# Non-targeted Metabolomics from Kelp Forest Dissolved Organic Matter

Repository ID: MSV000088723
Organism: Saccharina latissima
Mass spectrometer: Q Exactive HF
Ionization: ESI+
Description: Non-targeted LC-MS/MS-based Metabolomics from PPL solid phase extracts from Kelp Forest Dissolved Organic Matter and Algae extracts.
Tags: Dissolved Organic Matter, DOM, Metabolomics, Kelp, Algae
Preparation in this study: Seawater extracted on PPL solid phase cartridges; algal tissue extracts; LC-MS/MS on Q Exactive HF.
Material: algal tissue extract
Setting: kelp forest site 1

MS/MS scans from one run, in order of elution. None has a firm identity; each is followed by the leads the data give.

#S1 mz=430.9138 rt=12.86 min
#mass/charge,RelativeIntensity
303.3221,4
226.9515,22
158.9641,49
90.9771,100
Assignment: Likely salt cluster ion: C6H6O12Na7+. Estimated probability 0.84.

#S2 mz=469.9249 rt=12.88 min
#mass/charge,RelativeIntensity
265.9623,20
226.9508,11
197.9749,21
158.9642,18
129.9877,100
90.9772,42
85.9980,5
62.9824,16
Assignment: Likely inorganic or metal-containing ion. Estimated probability 0.80.

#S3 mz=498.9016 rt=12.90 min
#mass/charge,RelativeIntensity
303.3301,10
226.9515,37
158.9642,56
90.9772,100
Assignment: Likely salt cluster ion: C7H3O10F6Na6+. Estimated probability 0.96.

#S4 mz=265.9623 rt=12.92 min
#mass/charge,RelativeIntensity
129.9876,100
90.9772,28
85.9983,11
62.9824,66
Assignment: Likely inorganic or metal-containing ion. Estimated probability 0.80.

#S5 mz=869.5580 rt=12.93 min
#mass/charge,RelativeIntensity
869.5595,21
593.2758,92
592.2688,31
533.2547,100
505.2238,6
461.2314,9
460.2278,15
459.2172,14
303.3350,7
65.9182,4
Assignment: Ion formula probably C55H73N4O5+. Estimated probability 0.51.
Peaks:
- 459.2172 C29H31O5+
- 460.2278 C32H30NO2+
- 505.2238 C31H29N4O3+
- 533.2547 C33H33N4O3+
- 592.2688 C35H36N4O5+•
- 593.2758 C35H37N4O5+
- 869.5595 C55H73N4O5+ (precursor)
Chance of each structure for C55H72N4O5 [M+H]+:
- 0.13 C=Cc1c(C)c2cc3nc(c4c5[nH]c(cc6nc(cc1[nH]2)C(C)=C6CC)c(C)c5C(=O)C4C(=O)OC)C(CCC(=O)OCC=C(C)CCC=C(C)CCCC(C)CCCC(C)C)C3C (in silico)
- 0.87 none of these

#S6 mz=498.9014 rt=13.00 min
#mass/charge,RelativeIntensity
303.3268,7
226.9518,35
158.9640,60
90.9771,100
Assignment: Likely salt cluster ion: C7H3O10F6Na6+. Estimated probability 0.96.

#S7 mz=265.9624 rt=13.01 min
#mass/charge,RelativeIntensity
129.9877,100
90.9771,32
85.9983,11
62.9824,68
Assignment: Likely inorganic or metal-containing ion. Estimated probability 0.80.

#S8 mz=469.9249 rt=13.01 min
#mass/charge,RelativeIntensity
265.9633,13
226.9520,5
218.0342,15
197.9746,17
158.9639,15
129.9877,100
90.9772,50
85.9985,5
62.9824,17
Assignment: Likely inorganic or metal-containing ion. Estimated probability 0.80.

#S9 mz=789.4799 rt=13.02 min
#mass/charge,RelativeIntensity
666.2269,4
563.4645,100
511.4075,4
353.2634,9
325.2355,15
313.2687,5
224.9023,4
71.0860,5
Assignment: A weak lead: SQDG 30:0, C39H74O12S, [M+Na]+. Estimated probability 0.52.
Peaks:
- 71.0860 C5H11+
- 325.2355 C17H34NaO4+

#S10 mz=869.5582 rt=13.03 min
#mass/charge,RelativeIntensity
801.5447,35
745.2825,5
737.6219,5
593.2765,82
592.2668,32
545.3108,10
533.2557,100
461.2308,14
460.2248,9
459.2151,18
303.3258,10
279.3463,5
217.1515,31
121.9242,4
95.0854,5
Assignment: Ion formula probably C55H73N4O5+. Estimated probability 0.51.
Peaks:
- 95.0854 C7H11+
- 460.2248 C27H30N3O4+
- 533.2557 C33H33N4O3+
- 593.2765 C35H37N4O5+
- 801.5447 C52H71N3O4+•
Chance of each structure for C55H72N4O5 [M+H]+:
- 0.13 C=Cc1c(C)c2cc3nc(c4c5[nH]c(cc6nc(cc1[nH]2)C(C)=C6CC)c(C)c5C(=O)C4C(=O)OC)C(CCC(=O)OCC=C(C)CCC=C(C)CCCC(C)CCCC(C)C)C3C (in silico)
- 0.87 none of these

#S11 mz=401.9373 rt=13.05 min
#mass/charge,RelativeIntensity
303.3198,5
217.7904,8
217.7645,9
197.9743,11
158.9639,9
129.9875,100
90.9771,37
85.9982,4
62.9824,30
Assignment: Likely inorganic or metal-containing ion. Estimated probability 0.80.

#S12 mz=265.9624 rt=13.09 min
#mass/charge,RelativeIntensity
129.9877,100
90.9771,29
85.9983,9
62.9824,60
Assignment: Likely inorganic or metal-containing ion. Estimated probability 0.80.

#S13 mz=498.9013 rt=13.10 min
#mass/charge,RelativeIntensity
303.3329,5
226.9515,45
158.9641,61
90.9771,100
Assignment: Likely salt cluster ion: C7H3O10F6Na6+. Estimated probability 0.96.

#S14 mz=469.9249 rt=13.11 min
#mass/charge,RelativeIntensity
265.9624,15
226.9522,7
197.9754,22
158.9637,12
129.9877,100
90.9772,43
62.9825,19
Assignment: Likely inorganic or metal-containing ion. Estimated probability 0.80.

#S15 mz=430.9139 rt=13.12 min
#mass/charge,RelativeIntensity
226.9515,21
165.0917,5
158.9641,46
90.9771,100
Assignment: Likely salt cluster ion: C6H6O12Na7+. Estimated probability 0.84.

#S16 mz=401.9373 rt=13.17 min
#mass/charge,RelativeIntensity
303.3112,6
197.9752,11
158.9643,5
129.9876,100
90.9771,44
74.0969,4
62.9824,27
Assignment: Likely inorganic or metal-containing ion. Estimated probability 0.80.

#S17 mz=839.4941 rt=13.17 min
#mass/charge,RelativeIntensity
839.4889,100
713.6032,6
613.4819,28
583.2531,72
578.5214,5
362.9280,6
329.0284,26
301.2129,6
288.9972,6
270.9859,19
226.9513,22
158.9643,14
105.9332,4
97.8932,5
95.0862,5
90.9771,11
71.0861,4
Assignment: Small ions: 95.0862 C7H11+, 71.0861 C5H11+.

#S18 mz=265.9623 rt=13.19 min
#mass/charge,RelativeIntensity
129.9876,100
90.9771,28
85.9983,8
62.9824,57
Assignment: Likely inorganic or metal-containing ion. Estimated probability 0.80.

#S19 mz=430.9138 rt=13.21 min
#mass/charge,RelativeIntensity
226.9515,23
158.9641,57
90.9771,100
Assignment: Likely salt cluster ion: C6H6O12Na7+. Estimated probability 0.84.

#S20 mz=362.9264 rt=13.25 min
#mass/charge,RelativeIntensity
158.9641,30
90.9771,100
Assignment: Likely salt cluster ion: C5H5O10Na6+. Estimated probability 0.94.

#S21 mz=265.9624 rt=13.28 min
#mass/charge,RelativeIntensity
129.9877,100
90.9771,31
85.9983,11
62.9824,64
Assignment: Likely inorganic or metal-containing ion. Estimated probability 0.80.

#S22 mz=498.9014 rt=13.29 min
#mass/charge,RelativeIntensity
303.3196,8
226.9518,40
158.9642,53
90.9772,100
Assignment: Likely salt cluster ion: C7H3O10F6Na6+. Estimated probability 0.96.

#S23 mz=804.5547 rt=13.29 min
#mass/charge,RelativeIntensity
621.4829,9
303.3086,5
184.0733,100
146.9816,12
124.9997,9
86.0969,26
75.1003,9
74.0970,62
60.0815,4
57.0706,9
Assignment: Ion formula probably C44H80NNaO8P+. Class: Glycerophospholipids. Estimated probability 0.87.
Peaks:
- 57.0706 C4H9+
- 60.0815 C3H10N+
- 74.0970 C4H12N+
- 86.0969 C5H12N+
- 146.9816 C2H5NaO4P+

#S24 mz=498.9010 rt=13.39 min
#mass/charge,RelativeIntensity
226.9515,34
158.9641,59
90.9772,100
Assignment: Likely salt cluster ion: C7H3O10F6Na6+. Estimated probability 0.96.

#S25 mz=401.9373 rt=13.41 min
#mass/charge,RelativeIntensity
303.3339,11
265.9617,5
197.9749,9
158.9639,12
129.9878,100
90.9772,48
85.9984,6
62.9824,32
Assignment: Likely inorganic or metal-containing ion. Estimated probability 0.80.
